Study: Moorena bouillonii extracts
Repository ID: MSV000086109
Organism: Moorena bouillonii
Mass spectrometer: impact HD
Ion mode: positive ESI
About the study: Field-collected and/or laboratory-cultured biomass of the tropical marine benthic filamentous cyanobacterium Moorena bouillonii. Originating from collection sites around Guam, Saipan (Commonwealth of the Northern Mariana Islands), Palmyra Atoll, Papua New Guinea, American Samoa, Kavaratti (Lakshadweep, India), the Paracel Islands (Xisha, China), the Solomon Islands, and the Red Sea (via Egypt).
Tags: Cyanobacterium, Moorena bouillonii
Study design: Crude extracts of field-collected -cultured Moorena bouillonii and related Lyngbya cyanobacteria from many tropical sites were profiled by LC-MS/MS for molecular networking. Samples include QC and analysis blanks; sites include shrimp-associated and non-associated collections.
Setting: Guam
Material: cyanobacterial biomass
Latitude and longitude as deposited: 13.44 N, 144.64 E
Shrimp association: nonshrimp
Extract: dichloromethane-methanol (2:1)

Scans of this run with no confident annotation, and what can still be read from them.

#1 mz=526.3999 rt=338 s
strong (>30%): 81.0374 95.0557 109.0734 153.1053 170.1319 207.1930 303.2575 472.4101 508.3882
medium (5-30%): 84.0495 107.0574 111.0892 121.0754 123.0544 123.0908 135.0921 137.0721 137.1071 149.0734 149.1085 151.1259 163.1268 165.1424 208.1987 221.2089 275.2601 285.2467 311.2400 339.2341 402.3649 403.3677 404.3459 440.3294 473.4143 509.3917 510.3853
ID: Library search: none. Formula: undetermined. Losses from the precursor: H2O to 508.3882. Fragments with one fitting formula: 137.1071 C8H13N2+, 135.0921 C8H11N2+, 121.0754 C7H9N2+.

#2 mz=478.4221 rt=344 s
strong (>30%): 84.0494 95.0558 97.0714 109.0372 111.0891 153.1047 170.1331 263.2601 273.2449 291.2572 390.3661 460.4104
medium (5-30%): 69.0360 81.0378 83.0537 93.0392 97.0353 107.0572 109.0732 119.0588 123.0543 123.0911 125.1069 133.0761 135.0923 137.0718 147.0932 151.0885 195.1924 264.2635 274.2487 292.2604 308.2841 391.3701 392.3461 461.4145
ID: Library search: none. Formula: undetermined. Losses from the precursor: H2O to 460.4104. Fragments with one fitting formula: 133.0761 C8H9N2+, 125.1069 C7H13N2+, 123.0911 C7H11N2+.

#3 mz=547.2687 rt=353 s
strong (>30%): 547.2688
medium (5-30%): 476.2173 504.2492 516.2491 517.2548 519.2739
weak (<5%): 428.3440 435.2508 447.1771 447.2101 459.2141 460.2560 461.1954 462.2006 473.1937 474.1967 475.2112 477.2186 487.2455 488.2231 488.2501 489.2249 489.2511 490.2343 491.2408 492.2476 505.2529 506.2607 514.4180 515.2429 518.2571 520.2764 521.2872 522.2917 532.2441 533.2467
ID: Tentative composition C31H40NaO7+. A better scan would help confirm this.
Peaks: 547.2688 precursor | 532.2441 C30H37NaO7+• | 517.2548 C30H38NaO6+ loss of CH2O | 516.2491 C30H37NaO6+• | 491.2408 C28H36NaO6+ loss of C3H4O | 489.2249 C28H34NaO6+ loss of C3H6O | 487.2455 C29H36NaO5+ loss of C2H4O2 | 476.2173 C27H33NaO6+• | 473.1937 C27H30NaO6+ loss of C4H10O | 462.2006 C26H31NaO6+• | 459.2141 C27H32NaO5+ loss of C4H8O2 | 447.1771 C25H28NaO6+ | 435.2508 C26H36NaO4+

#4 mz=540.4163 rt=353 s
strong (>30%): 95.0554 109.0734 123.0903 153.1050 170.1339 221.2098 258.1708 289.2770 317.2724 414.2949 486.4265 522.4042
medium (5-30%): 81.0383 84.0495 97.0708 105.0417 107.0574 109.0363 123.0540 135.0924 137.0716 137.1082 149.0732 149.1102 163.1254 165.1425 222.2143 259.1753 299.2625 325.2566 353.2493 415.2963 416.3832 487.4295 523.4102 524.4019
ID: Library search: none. Formula: undetermined. Losses from the precursor: H2O to 522.4042.

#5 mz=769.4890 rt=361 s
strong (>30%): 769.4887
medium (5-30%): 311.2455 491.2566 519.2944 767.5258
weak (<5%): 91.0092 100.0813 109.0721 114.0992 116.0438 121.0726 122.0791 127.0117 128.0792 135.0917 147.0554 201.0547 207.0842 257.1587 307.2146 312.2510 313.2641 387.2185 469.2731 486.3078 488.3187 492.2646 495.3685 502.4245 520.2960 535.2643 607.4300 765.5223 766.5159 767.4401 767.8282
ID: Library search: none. Formula: undetermined. Fragments with one fitting formula: 135.0917 C8H11N2+.

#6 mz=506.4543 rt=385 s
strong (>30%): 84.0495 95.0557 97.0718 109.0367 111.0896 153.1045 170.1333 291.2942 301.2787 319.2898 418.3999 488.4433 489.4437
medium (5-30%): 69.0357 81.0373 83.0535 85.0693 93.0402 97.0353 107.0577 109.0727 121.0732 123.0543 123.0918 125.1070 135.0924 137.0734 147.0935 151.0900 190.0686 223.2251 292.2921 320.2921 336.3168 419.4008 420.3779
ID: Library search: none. Formula: undetermined. Losses from the precursor: H2O to 488.4433. Fragments with one fitting formula: 125.1070 C7H13N2+, 123.0918 C7H11N2+.

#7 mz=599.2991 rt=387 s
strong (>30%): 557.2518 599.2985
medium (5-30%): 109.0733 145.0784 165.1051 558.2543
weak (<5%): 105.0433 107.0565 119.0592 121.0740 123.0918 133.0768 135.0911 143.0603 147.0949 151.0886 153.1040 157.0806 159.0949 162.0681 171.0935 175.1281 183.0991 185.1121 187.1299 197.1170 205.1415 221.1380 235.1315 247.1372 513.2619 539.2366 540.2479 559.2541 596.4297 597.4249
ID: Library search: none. Formula: undetermined. Losses from the precursor: C3H6 to 557.2518. Fragments with one fitting formula: 135.0911 C8H11N2+, 123.0918 C7H11N2+.

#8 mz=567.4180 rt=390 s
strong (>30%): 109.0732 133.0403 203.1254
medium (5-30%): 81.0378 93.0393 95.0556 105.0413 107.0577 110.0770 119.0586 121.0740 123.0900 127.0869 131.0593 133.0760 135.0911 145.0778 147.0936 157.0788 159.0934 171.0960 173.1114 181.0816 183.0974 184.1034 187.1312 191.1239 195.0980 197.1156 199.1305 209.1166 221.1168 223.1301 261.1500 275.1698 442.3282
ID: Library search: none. Formula: undetermined. Fragments with one fitting formula: 135.0911 C8H11N2+, 133.0760 C8H9N2+, 127.0869 C6H11N2O+.
